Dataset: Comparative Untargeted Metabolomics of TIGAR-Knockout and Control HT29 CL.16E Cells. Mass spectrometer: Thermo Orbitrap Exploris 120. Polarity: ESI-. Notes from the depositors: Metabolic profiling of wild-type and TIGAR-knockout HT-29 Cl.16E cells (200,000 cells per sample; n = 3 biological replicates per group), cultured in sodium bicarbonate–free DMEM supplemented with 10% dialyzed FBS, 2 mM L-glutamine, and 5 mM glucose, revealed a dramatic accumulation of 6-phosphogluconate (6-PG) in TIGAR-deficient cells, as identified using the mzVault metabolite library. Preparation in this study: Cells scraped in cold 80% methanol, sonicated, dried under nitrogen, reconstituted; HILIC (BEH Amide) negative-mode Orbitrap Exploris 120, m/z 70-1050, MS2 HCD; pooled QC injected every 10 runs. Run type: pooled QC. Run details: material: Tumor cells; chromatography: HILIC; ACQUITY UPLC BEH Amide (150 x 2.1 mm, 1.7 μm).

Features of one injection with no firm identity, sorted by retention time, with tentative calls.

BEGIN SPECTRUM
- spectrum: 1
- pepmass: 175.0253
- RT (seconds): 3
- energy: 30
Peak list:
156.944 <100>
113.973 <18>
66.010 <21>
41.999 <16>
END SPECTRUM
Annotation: Reads as inorganic or metal-containing ion. (p = 0.65)

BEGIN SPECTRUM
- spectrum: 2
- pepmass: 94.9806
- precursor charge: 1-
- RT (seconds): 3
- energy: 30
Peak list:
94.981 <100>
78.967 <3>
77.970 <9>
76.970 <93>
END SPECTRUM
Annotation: Reads as inorganic or metal-containing ion. (p = 0.80)

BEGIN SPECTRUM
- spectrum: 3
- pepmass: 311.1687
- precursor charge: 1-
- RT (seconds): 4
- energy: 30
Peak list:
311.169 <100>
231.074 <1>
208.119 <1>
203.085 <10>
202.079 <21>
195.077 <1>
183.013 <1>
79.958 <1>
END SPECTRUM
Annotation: Tentative composition C17H27O3S-.

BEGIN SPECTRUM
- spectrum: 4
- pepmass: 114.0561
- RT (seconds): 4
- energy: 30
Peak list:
114.056 <17> (precursor)
109.009 <6>
97.030 <16> (C5H5O2- loss of NH3)
85.029 <12> (C4H5O2- loss of CH3N)
84.993 <11>
71.050 <10> (C4H7O- loss of HNCO)
71.014 <43> (C3H3O2- loss of C2H5N)
70.030 <21> (C3H4NO- loss of C2H4O)
68.996 <100>
41.999 <38> (CNO- loss of C4H8O)
41.003 <17> (C2HO- loss of C3H7NO)
END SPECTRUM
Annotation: The ion is C5H8NO2-. (p = 0.99) The spectrum may be mixed.

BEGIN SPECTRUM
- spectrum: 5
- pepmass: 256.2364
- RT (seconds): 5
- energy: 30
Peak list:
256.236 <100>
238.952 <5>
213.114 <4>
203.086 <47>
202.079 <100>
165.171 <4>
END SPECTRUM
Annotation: Tentative composition C16H31O2-. What was isolated is the M+1 isotope of that ion.

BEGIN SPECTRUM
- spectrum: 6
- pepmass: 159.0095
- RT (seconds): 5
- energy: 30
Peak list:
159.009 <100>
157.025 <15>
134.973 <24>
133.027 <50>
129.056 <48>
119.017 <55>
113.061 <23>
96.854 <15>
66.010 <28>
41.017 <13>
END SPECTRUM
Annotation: Unknown. The spectrum may be mixed.

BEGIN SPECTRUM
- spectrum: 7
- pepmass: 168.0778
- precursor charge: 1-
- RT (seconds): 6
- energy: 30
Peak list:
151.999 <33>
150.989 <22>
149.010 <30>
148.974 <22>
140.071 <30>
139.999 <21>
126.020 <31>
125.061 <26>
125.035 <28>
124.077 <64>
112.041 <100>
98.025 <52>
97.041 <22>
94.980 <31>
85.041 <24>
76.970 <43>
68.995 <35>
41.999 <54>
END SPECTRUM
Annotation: The ion is C7H10N3O2-.

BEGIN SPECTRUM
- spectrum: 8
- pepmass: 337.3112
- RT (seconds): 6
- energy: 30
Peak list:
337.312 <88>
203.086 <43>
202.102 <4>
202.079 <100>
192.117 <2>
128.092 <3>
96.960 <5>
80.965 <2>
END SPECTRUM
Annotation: The ion is C22H41O2-. The spectrum may be mixed.

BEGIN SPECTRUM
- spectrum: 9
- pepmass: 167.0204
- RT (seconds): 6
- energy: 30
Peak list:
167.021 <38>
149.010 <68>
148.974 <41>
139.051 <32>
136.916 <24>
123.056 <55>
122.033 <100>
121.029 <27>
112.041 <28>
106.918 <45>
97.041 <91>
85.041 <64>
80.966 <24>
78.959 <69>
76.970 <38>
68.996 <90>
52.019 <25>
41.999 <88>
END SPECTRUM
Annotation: Mass differences fit H2O to 149.010. The spectrum may be mixed.

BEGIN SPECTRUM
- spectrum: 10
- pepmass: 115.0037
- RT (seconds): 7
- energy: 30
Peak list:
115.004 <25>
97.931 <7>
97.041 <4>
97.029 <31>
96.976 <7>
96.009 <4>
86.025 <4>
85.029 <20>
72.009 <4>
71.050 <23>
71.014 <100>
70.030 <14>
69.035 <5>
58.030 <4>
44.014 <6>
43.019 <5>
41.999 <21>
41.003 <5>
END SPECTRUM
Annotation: The ion is C4H3O4-. The spectrum may be mixed.

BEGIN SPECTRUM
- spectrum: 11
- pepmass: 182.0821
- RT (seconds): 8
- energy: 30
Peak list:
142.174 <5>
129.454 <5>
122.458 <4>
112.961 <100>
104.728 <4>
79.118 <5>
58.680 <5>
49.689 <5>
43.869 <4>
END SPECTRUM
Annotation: The ion is C9H12NO3-. Another ion of the same compound would help confirm this. Much of the strong signal is not assigned to this ion. The spectrum may be mixed.

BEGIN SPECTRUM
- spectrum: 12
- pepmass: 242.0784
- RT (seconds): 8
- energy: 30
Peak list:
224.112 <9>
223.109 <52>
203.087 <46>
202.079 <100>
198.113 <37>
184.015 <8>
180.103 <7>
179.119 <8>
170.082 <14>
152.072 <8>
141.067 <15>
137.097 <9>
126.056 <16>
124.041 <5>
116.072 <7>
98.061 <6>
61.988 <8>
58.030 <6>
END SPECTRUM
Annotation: Fragments with one fitting formula: 152.072 C8H10NO2-, 141.067 C6H9N2O2-, 126.056 C6H8NO2-, 116.072 C5H10NO2-, 98.061 C5H8NO-, 58.030 C2H4NO-.

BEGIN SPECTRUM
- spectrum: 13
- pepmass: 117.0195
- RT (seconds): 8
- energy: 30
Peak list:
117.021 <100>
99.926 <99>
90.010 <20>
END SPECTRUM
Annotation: The ion is C4H5O4-.

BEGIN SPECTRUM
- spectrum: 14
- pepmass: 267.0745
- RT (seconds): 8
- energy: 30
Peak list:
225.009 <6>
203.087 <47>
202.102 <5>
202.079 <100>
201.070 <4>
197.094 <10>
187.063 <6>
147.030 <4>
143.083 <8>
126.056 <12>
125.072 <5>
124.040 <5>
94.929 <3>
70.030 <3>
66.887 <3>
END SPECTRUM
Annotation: Mass differences fit C2H8NO4P to 126.056. Fragments with one fitting formula: 143.083 C6H11N2O2-, 126.056 C6H8NO2-.

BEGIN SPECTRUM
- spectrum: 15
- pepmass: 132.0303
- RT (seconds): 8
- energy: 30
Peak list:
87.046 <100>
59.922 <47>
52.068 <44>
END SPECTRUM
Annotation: Tentative composition C4H6NO4-.

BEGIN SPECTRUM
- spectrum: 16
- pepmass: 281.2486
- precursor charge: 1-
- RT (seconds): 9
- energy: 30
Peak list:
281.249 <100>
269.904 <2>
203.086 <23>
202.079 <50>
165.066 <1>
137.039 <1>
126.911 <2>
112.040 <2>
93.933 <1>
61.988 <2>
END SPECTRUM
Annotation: Ion C18H33O2-, likely [M-H]- of C18H34O2; structure open.

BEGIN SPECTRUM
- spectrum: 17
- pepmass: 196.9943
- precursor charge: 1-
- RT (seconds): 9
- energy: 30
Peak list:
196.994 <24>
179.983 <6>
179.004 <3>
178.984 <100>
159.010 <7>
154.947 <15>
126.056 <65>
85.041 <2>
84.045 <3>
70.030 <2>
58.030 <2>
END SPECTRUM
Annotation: Mass differences fit H2O to 178.984. The spectrum may be mixed.

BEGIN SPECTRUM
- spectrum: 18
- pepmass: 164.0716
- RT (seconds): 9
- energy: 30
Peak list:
149.009 <3>
137.941 <2>
121.030 <100> (C7H5O2- loss of C2H5N)
98.963 <4>
96.967 <2>
83.992 <2>
66.010 <4>
41.999 <3>
END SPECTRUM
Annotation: Ion C9H10NO2-, likely [M-H]- of C9H11NO2; structure open. (p = 0.89)

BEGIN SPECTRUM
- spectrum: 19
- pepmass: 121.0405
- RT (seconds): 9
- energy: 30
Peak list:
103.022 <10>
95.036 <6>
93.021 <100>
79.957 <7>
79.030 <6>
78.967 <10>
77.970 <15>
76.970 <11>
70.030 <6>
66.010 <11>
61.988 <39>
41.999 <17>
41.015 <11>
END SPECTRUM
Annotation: Fragments with one fitting formula: 79.030 C4H3N2-.

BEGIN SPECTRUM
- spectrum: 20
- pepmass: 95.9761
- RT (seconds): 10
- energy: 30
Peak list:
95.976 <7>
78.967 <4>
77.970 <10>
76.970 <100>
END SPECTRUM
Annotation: Reads as inorganic or metal-containing ion. (p = 0.80) The spectrum may be mixed.

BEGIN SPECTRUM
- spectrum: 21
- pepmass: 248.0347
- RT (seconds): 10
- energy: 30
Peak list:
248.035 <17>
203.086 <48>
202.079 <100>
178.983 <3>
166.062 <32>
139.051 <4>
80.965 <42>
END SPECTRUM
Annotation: Tentative composition C7H10N3O5S-. Much of the strong signal is not assigned to this ion.

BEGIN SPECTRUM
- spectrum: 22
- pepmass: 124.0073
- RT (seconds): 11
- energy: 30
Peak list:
124.006 <50> (precursor)
98.025 <6>
97.041 <12>
96.993 <14>
96.960 <8>
95.976 <29>
95.025 <6>
94.981 <40> (CH3O3S- loss of CH3N)
85.029 <6>
82.030 <67>
81.046 <100>
80.050 <8>
79.957 <44>
65.015 <7>
64.019 <16>
61.988 <59>
58.030 <24> (C2H4NO- loss of H2O2S)
41.999 <35> (CNO- loss of CH6O2S)
END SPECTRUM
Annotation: The ion is C2H6NO3S-. (p = 0.95)

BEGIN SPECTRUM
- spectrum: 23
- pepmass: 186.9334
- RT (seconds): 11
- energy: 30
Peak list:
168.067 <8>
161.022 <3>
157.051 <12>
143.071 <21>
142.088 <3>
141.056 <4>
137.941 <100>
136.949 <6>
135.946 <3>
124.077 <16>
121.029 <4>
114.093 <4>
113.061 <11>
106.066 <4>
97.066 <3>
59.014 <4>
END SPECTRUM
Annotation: Not annotated. The spectrum may be mixed.

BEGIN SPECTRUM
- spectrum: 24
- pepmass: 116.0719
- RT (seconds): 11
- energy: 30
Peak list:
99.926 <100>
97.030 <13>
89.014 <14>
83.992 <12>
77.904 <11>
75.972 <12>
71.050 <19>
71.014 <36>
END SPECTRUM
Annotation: The ion is C5H10NO2-. Much of the strong signal is not assigned to this ion.

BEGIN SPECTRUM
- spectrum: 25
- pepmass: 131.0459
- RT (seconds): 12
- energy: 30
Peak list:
77.015 <43> (C4HN2- loss of 3 H2O)
76.890 <45>
68.998 <100> (C3HO2- loss of CH6N2O)
59.025 <76>
END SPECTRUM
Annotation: Tentative composition C4H7N2O3-. (p = 0.64)
